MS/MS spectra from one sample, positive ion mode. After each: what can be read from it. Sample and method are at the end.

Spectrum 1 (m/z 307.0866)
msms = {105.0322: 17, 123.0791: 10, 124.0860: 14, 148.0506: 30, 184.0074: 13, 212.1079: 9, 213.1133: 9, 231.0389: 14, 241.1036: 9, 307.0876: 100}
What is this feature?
The ion is C13H15N4O3S+. A better scan would help confirm this. RT = 132 s

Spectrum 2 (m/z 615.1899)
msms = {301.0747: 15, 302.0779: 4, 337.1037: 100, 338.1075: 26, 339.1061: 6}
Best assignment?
Formula: undetermined. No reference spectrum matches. RT = 133 s

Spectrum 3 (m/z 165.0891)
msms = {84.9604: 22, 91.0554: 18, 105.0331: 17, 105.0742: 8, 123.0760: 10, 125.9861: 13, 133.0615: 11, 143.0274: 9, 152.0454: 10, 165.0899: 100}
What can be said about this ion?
Formula: undetermined. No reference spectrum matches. RT = 135 s

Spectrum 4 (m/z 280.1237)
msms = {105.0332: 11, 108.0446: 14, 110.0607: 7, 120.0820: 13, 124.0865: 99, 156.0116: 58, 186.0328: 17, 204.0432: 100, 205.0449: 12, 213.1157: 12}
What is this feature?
Small ions: 124.0865 C6H10N3+, 110.0607 C6H8NO+. Formula: undetermined. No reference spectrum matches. RT = 137 s

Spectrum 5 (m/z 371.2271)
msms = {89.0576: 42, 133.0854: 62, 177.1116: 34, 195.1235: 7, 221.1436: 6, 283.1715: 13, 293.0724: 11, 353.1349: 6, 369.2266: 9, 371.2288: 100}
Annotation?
Ion formula probably C16H35O9+. Estimated probability 0.66. RT = 138 s.
Peaks: 133.0854 = C6H13O3+; 177.1116 = C8H17O4+ loss of C8H18O5; 195.1235 = C8H19O5+ loss of C8H16O4; 371.2288 = precursor

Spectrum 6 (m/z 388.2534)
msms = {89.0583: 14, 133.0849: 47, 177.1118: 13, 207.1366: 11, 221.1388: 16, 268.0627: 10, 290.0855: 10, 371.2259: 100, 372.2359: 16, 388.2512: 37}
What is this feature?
Likely Octaethylene glycol, OCCOCCOCCOCCOCCOCCOCCOCCO (C16H34O9, [M+NH4]+). Estimated probability 0.83. RT = 139 s.
Possible structures for C16H34O9 [M+NH4]+ (probability): Octaethylene glycol, OCCOCCOCCOCCOCCOCCOCCOCCO, p=0.83; something else, p=0.17
Peaks: 133.0849 = C6H13O3+ (*CCOCCOCCO); 177.1118 = C8H17O4+ (*CCOCCOCCOCCO); 207.1366 = C13H19O2+ loss of C3H19NO7; 371.2259 = C16H35O9+ loss of NH3; 388.2512 = precursor

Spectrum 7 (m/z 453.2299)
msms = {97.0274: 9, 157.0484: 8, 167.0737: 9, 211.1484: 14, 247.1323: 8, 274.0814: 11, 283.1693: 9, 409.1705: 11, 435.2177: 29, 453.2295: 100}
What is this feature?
Precursor loses H2O to 435.2177. Formula: undetermined. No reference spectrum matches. RT = 140 s

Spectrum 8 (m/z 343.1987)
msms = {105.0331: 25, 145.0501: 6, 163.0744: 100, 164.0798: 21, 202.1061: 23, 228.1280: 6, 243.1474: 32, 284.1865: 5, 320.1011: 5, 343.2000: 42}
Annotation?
Ranked ion formulas (unconfirmed): C15H27N4O5+, score 0.30. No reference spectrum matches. RT = 142 s

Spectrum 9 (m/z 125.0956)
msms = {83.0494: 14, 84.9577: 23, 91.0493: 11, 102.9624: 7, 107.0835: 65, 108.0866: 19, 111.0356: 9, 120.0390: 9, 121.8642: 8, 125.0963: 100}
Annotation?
The ion is C8H13O+. A better scan would help confirm this. RT = 142 s

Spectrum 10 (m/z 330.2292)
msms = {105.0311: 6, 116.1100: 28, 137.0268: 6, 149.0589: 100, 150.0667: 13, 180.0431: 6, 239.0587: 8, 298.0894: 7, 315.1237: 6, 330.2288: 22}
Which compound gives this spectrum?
Ion formula probably C17H32NO5+. A better scan would help confirm this. Estimated probability 0.80. RT = 143 s.
Peaks: 149.0589 = C9H9O2+ loss of C8H23NO3; 150.0667 = C9H10O2+•; 330.2288 = precursor

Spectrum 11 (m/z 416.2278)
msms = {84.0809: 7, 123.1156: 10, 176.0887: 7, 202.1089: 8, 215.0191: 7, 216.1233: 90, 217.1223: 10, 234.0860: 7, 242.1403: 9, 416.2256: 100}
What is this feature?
Ion C20H34NO8+, likely [M+H]+ of C20H33NO8; structure open. A better scan would help confirm this. Estimated probability 0.89. RT = 144 s.
Peaks: 84.0809 = C5H10N+; 215.0191 = C8H7O7+; 216.1233 = C10H18NO4+; 217.1223 = C14H17O2+ loss of C6H17NO6; 416.2256 = precursor

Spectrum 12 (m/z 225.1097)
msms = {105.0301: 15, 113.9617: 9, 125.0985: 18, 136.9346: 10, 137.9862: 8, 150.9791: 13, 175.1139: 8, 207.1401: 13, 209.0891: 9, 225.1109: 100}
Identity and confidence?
Ion formula probably C10H18NaO4+. A better scan would help confirm this. RT = 145 s

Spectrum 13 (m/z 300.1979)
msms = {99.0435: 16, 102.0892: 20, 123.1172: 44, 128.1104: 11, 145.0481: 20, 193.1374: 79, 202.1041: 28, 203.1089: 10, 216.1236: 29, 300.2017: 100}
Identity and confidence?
Small ions: 123.1172 C9H15+. Formula: undetermined. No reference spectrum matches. RT = 145 s

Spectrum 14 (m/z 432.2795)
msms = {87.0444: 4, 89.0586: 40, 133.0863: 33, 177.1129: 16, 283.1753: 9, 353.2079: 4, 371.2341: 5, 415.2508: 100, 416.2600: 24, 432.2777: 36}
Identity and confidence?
[M+NH4]+ of C18H38O10; best candidate, uncertain: Nonaethylene glycol, OCCOCCOCCOCCOCCOCCOCCOCCOCCO. Another ion of the same compound would help confirm this. Estimated probability 0.55. RT = 146 s.
Peaks: 87.0444 = C4H7O2+; 89.0586 = C4H9O2+; 133.0863 = C6H13O3+; 283.1753 = C12H27O7+ loss of C6H15NO3; 415.2508 = C18H39O10+ loss of NH3; 432.2777 = precursor

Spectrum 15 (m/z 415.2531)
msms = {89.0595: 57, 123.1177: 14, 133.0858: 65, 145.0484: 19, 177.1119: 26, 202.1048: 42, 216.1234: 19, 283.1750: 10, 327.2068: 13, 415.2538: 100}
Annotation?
Likely Nonaethylene glycol, OCCOCCOCCOCCOCCOCCOCCOCCOCCO (C18H38O10, [M+H]+). A better scan would help confirm this. Estimated probability 0.74. RT = 146 s.
Possible structures for C18H38O10 [M+H]+ (probability): Nonaethylene glycol, OCCOCCOCCOCCOCCOCCOCCOCCOCCO, p=0.74; OCCOCCOCCOCC(COCCO)COCCOCCOCCO, p=0.06; something else, p=0.20
Peaks: 89.0595 = C4H9O2+ (*CCOCCO); 133.0858 = C6H13O3+ (*CCOCCOCCO); 145.0484 = C6H9O4+; 177.1119 = C8H17O4+ (*CCOCCOCCOCCO); 283.1750 = C12H27O7+ (*OCCOCCOCCOCCOCCOCCO); 415.2538 = precursor

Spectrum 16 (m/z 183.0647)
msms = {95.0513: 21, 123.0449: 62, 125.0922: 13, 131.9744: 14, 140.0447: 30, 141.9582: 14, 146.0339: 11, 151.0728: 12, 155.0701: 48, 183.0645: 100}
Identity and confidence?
The ion is C9H11O4+. RT = 147 s

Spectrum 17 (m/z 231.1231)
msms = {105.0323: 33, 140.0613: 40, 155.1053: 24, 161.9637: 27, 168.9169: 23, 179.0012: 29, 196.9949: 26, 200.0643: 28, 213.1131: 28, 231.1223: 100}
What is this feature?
Ion formula probably C11H19O5+. A better scan would help confirm this. RT = 148 s

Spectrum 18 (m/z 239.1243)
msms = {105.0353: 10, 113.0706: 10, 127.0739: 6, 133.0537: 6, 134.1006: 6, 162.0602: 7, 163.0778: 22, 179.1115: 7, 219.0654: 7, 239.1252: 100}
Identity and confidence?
Ion formula probably C11H20NaO4+. A better scan would help confirm this. RT = 149 s

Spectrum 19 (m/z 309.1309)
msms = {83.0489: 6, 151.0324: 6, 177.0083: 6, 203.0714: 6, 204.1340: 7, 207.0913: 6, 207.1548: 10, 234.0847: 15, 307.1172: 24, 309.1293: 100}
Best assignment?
Ion formula probably C14H22NaO6+. A better scan would help confirm this. RT = 150 s

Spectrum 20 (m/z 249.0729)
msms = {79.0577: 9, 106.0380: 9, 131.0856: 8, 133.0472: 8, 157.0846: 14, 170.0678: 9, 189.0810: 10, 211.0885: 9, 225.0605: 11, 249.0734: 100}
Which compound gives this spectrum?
Ion formula probably C11H14NaO5+. A better scan would help confirm this. RT = 151 s

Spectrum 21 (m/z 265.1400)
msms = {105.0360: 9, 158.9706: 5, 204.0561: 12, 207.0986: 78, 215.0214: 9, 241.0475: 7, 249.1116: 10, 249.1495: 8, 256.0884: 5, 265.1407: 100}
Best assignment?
Ion formula probably C13H22NaO4+. A better scan would help confirm this. Estimated probability 0.80. RT = 151 s.
Peaks: 207.0986 = C10H16NaO3+ loss of C3H6O; 265.1407 = precursor

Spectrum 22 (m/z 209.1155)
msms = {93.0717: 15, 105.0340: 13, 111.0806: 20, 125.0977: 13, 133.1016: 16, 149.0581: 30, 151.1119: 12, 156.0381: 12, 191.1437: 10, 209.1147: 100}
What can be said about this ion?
Small ions: 151.1119 C10H15O+, 111.0806 C7H11O+. Formula: undetermined. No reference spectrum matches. RT = 152 s

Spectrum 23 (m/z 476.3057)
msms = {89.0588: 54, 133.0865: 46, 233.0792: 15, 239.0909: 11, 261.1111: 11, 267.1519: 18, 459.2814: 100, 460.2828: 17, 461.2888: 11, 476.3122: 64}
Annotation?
Small ions: 133.0865 C6H13O3+, 89.0588 C4H9O2+. Formula: undetermined. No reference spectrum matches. RT = 153 s

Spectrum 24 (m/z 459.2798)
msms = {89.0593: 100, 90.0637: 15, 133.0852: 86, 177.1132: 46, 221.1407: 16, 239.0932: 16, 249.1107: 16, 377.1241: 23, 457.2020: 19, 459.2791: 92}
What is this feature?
Likely decaethylene glycol, OCCOCCOCCOCCOCCOCCOCCOCCOCCOCCO (C20H42O11, [M+H]+). RT = 153 s

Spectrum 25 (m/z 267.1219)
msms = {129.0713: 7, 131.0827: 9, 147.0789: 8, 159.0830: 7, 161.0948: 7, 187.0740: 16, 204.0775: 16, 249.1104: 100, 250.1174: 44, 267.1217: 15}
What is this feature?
Ion formula probably C14H19O5+. Estimated probability 0.68. RT = 155 s.
Peaks: 187.0740 = C12H11O2+ loss of C2H8O3; 204.0775 = C12H12O3+•; 249.1104 = C14H17O4+ loss of H2O; 267.1217 = precursor

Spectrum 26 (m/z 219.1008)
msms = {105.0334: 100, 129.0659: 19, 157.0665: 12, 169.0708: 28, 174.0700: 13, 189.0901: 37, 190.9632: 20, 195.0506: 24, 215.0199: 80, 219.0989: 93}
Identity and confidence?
Precursor loses CH2O to 189.0901. Formula: undetermined. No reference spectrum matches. RT = 156 s

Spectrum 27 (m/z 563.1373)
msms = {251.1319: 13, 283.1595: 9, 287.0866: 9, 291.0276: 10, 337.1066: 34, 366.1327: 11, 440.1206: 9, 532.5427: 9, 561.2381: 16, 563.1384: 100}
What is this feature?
Ion formula probably C24H28NaO14+. A better scan would help confirm this. RT = 156 s

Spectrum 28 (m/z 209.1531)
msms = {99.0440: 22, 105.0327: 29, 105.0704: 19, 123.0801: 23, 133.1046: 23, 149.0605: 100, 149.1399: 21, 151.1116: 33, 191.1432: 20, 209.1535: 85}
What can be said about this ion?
The ion is C13H21O2+. RT = 157 s

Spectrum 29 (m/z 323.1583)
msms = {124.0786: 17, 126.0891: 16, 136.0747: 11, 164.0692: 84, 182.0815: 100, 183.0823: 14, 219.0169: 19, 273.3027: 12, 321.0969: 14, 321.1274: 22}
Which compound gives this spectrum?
Ion formula probably C16H23N2O5+. A better scan would help confirm this. RT = 158 s

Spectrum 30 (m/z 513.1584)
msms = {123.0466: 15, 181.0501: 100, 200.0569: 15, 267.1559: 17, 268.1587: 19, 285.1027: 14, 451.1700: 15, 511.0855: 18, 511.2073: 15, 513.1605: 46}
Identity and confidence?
Ion formula probably C23H29O13+. A better scan would help confirm this. RT = 158 s

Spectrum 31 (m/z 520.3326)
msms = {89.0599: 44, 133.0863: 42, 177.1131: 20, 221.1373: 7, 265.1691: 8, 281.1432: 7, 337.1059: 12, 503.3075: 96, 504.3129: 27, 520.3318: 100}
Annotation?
Likely undecaethylene glycol, OCCOCCOCCOCCOCCOCCOCCOCCOCCOCCOCCO (C22H46O12, [M+NH4]+). A better scan would help confirm this. Estimated probability 0.78. RT = 158 s.
Possible structures for C22H46O12 [M+NH4]+ (probability): undecaethylene glycol, OCCOCCOCCOCCOCCOCCOCCOCCOCCOCCOCCO, p=0.78; something else, p=0.22
Peaks: 89.0599 = C4H9O2+ (*CCOCCO); 133.0863 = C6H13O3+ (*CCOCCOCCO); 221.1373 = C10H21O5+ (*CCOCCOCCOCCOCCO); 503.3075 = C22H47O12+ loss of NH3; 520.3318 = precursor

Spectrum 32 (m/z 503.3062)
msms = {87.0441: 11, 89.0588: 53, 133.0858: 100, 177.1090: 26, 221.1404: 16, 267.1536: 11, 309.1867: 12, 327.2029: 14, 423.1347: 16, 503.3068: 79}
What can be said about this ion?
Likely undecaethylene glycol, OCCOCCOCCOCCOCCOCCOCCOCCOCCOCCOCCO (C22H46O12, [M+H]+). Class: Organooxygen compounds. Estimated probability 0.83. RT = 159 s.
Possible structures for C22H46O12 [M+H]+ (probability): undecaethylene glycol, OCCOCCOCCOCCOCCOCCOCCOCCOCCOCCOCCO, p=0.83; something else, p=0.17
Peaks: 87.0441 = C4H7O2+; 89.0588 = C4H9O2+ (*CCOCCO); 133.0858 = C6H13O3+ (*CCOCCOCCO); 503.3068 = precursor

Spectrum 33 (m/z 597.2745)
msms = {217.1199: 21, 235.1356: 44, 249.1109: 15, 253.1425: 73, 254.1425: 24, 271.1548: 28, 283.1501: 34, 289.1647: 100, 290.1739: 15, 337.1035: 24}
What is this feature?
Ion formula probably C26H45O15+. A better scan would help confirm this. RT = 160 s

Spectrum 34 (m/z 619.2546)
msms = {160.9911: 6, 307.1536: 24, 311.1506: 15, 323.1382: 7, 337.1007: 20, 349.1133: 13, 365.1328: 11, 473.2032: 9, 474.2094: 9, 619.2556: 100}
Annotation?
Ion formula probably C26H44NaO15+. Another ion of the same compound would help confirm this. RT = 160 s

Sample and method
Sample origin: Homo sapiens
Mass spectrometer: maXis
Material: feces
Study: Danone fermentation study
Tags: fecal, fermentation, fermented foods
MassIVE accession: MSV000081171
